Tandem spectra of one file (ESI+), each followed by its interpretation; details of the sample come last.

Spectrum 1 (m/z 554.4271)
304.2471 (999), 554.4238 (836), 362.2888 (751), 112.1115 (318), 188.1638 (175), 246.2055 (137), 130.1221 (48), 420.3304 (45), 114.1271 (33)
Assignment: Candidate ion formulas, none certain: C28H60NO9+ 0.88. Assuming C28H60NO9+: assigned ions: 420.3304 C22H46NO6+, 362.2888 C19H40NO5+, 304.2471 C16H34NO4+, 246.2055 C13H28NO3+, 188.1638 C10H22NO2+. tR 394 s.

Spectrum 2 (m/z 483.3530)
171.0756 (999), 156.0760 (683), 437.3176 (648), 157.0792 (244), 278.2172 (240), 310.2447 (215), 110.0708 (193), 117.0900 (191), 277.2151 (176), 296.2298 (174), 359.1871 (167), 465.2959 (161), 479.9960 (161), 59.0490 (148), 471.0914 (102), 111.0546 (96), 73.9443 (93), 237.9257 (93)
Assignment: Tentative composition C24H51O9+. A better scan would help confirm this. tR 424 s.

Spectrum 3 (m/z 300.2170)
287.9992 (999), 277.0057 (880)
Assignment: Tentative composition C16H30NO4+. tR 397 s.

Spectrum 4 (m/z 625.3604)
482.2631 (999, C27H36N3O5+ (C7H13NO2 lost)), 358.1874 (389, C20H26N2O4+•), 607.3461 (316, C34H47N4O6+ (H2O lost)), 357.1799 (162, C20H25N2O4+), 315.1683 (61, C18H23N2O3+), 301.1523 (54), 343.1625 (53), 500.2739 (39), 483.2691 (32), 194.1168 (31)
Assignment: Likely formula C34H48N4O7 ([M+H]+, ion C34H49N4O7+). Class: Tetrapyrroles and derivatives. (p = 0.87). tR 390 s.

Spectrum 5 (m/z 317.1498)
257.1276 (999, C15H17N2O2+ (C2H4O2 lost)), 285.1225 (439, C16H17N2O3+ (CH4O lost)), 258.1310 (167), 286.1262 (81), 317.1484 (62, C17H21N2O4+ precursor), 198.1846 (50)
Assignment: Likely formula C17H20N2O4 ([M+H]+, ion C17H21N2O4+). (p = 0.88). tR 371 s.

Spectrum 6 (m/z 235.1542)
117.0540 (999, C5H9O3+ (C6H14O2 lost)), 151.0746 (214, C9H11O2+ (C2H12O3 lost)), 217.1579 (160), 217.1209 (101), 161.1319 (96), 175.1111 (91), 189.1263 (77), 59.0487 (68, C3H7O+ (C8H16O4 lost)), 175.1474 (66), 103.0749 (66, C5H11O2+ (C6H12O3 lost)), 161.0956 (59), 175.0749 (55), 203.1426 (47), 207.1373 (45), 107.0698 (43, C4H11O3+ (C7H12O2 lost)), 147.1163 (43), 217.0844 (41), 133.1007 (38)
Assignment: [M+H]+ of C11H22O5; a weak lead is methyl 2-[2-(2-butoxyethoxy)ethoxy]acetate, CCCCOCCOCCOCC(=O)OC or something close to it. (p = 0.51). tR 376 s.
Chance of each structure for C11H22O5 [M+H]+: methyl 2-[2-(2-butoxyethoxy)ethoxy]acetate, CCCCOCCOCCOCC(=O)OC 0.38; not listed 0.62

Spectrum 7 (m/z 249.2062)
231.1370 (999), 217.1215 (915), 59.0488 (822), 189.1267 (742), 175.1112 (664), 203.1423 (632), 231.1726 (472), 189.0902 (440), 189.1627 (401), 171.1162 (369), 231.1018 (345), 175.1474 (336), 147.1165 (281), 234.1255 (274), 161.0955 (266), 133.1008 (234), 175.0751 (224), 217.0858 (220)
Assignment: Tentative composition C13H29O4+. The call may need more than this one scan. tR 430 s.

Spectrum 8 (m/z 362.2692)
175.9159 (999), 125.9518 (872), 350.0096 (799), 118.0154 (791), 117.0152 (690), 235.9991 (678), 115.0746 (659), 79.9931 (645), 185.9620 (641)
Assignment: Ion formula C22H36NO3+; adduct and structure open. tR 375 s.

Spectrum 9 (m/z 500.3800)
117.0904 (999, C6H13O2+), 59.0487 (850, C3H7O+), 175.1320 (315, C9H19O3+), 115.0748 (194, C6H11O2+), 233.1747 (125, C12H25O4+), 99.0799 (72, C6H11O+), 57.0336 (70, C3H5O+), 101.0957 (58, C6H13O+), 157.1212 (56, C9H17O2+), 464.2924 (55), 297.1343 (51), 97.0643 (51, C6H9O+), 158.1178 (50, C8H16NO2+), 117.0540 (42, C5H9O3+), 169.8460 (40), 251.1849 (37), 428.0074 (37), 67.9209 (37)
Assignment: Tentatively PPG (8), CC(O)COC(C)COC(C)COC(C)COC(C)COC(C)COC(C)COC(C)CO (C24H50O9, [M+NH4]+). Class: Organooxygen compounds. (p = 0.70). tR 436 s.
Chance of each structure for C24H50O9 [M+NH4]+: PPG (8), CC(O)COC(C)COC(C)COC(C)COC(C)COC(C)COC(C)COC(C)CO 0.70; CC(O)COC(C)COC(C)COC(C)COCC(C)OCC(C)OCC(C)OCC(C)O 0.06; not listed 0.24

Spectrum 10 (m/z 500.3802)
117.0904 (999, C6H13O2+), 59.0487 (724, C3H7O+), 131.0697 (594, C6H11O3+), 145.0853 (327, C7H13O3+), 175.1322 (322, C9H19O3+), 73.0643 (212, C4H9O+), 117.0541 (181, C5H9O3+), 115.0746 (110, C6H11O2+), 455.2176 (64), 57.0334 (62, C3H5O+), 101.0955 (61, C6H13O+), 233.1732 (54, C12H25O4+), 158.1163 (44, C8H16NO2+), 159.0593 (43), 135.1007 (32), 173.1164 (32), 425.3044 (32), 99.0797 (32)
Assignment: [M+NH4]+ of C24H50O9, probably PPG (8), CC(O)COC(C)COC(C)COC(C)COC(C)COC(C)COC(C)COC(C)CO. (p = 0.75). tR 425 s.
Chance of each structure for C24H50O9 [M+NH4]+: PPG (8), CC(O)COC(C)COC(C)COC(C)COC(C)COC(C)COC(C)COC(C)CO 0.75; CC(O)COCC(C)OC(C)(C)OC(C)COCC(C)OC(C)(C)OC(C)COCC(C)O 0.05; not listed 0.20

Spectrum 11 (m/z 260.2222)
88.0751 (999, C4H10NO+ (C10H20O2 lost)), 199.1687 (766, C12H23O2+ (C2H7NO lost)), 106.0857 (748, C4H12NO2+ (C10H18O lost)), 260.2216 (412, C14H30NO3+ precursor), 200.1721 (94), 70.0647 (46, C4H8N+ (C10H22O3 lost)), 89.0784 (42), 242.2108 (34), 107.0888 (32)
Assignment: [M+H]+ of C14H29NO3, probably N,N-bis(2-hydroxyethyl)decanamide, CCCCCCCCCC(=O)N(CCO)CCO. Class: Fatty Acyls. (p = 0.77). tR 437 s.
Chance of each structure for C14H29NO3 [M+H]+: N,N-bis(2-hydroxyethyl)decanamide, CCCCCCCCCC(=O)N(CCO)CCO 0.77; not listed 0.23

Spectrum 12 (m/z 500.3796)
131.0696 (999, C6H11O3+), 145.0854 (338, C7H13O3+), 455.2163 (332), 117.0906 (269, C6H13O2+), 73.0642 (251, C4H9O+), 359.1237 (183), 59.0487 (157, C3H7O+), 248.0917 (134), 117.0541 (132, C5H9O3+), 175.1321 (126, C9H19O3+), 164.1070 (99, C10H14NO+), 465.1977 (70), 115.0748 (61, C6H11O2+), 375.1864 (60), 482.2249 (55), 317.1137 (55), 422.2061 (51), 483.2117 (48)
Assignment: [M+NH4]+ of C24H50O9; a weak lead is PPG (8), CC(O)COC(C)COC(C)COC(C)COC(C)COC(C)COC(C)COC(C)CO or something close to it. Class: Organooxygen compounds. (p = 0.58). tR 424 s.
Chance of each structure for C24H50O9 [M+NH4]+: PPG (8), CC(O)COC(C)COC(C)COC(C)COC(C)COC(C)COC(C)COC(C)CO 0.21; CC(O)COC(C)COC(C)COC(C)COCC(C)OCC(C)OCC(C)OCC(C)O 0.03; not listed 0.76

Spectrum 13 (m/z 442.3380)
117.0907 (999, C6H13O2+), 59.0488 (694, C3H7O+), 117.0542 (675, C5H9O3+), 131.0699 (355, C6H11O3+), 175.1330 (215, C9H19O3+), 115.0752 (152, C6H11O2+), 431.9975 (148), 145.0861 (135, C7H13O3+), 317.1552 (105), 218.1388 (92, C10H20NO4+), 212.1996 (83, C13H26NO+), 158.1178 (82, C8H16NO2+), 295.9732 (66), 135.1011 (65, C6H15O3+), 233.1747 (63, C12H25O4+), 206.2020 (57), 62.0654 (54), 53.0374 (51)
Assignment: Tentatively PPG (7), CC(O)COC(C)COC(C)COC(C)COC(C)COC(C)COC(C)CO (C21H44O8, [M+NH4]+). (p = 0.63). tR 386 s.
Chance of each structure for C21H44O8 [M+NH4]+: PPG (7), CC(O)COC(C)COC(C)COC(C)COC(C)COC(C)COC(C)CO 0.63; not listed 0.37

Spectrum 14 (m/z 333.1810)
333.1802 (999, C18H25N2O4+ precursor), 244.1612 (277), 180.1011 (210, C10H14NO2+ (C8H11NO2 lost)), 301.1537 (166, C17H21N2O3+ (CH4O lost))
Assignment: Tentative composition C18H25N2O4+. (p = 0.51). tR 367 s.

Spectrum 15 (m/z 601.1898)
601.1873 (999, C28H34NaO13+ precursor), 365.1197 (114, C16H22NaO8+), 347.1093 (70, C16H20NaO7+), 513.1341 (43, C24H26NaO11+ (C4H8O2 lost)), 366.1230 (35), 277.0671 (34, C12H14NaO6+), 514.1372 (22), 348.1123 (14), 129.0519 (12, C4H10NaO3+)
Assignment: [M+Na]+ of C28H34O13, probably O=C(OCCOCCO)c1ccccc1C(=O)OCCOCCOC(=O)c1ccccc1C(=O)OCCOCCO. Class: Carboxylic acids and derivatives. (p = 0.71). tR 378 s.
Chance of each structure for C28H34O13 [M+Na]+: O=C(OCCOCCO)c1ccccc1C(=O)OCCOCCOC(=O)c1ccccc1C(=O)OCCOCCO 0.71; not listed 0.29

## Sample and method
Source given for the study: environmental samples
Instrument: LTQ Orbitrap Elite
Material: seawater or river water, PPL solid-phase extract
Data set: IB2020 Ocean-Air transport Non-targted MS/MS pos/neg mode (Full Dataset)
